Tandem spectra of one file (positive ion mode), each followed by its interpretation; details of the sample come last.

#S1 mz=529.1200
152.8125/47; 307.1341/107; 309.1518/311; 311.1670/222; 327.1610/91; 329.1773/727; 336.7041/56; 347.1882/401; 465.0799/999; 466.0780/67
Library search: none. No formula scored well. Retention 8.3 min.

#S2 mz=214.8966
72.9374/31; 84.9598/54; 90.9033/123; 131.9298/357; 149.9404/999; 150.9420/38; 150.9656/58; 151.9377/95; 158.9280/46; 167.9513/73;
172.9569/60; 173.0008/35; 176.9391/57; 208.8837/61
Reads as inorganic or metal-containing ion. Retention 12.0 min.

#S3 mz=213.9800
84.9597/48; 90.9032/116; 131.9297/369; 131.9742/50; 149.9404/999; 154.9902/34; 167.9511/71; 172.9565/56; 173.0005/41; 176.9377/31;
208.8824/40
Reads as inorganic or metal-containing ion. Retention 12.1 min.

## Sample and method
Source: Rattus norvegicus
Instrument: Q Exactive
Preparation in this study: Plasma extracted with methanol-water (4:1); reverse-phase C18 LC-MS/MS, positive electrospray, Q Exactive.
Sample metadata: method: C18 reverse phase, positive mode, Q Exactive; treatment: control diet; strain: Sprague-Dawley; extract: methanol-water (4:1); time: day 60; latitude and longitude as deposited: 40.10 N, 102.50 W; material: blood plasma; light cycle: circadian disruption
Dataset: ONR Primary - Rat - plasma
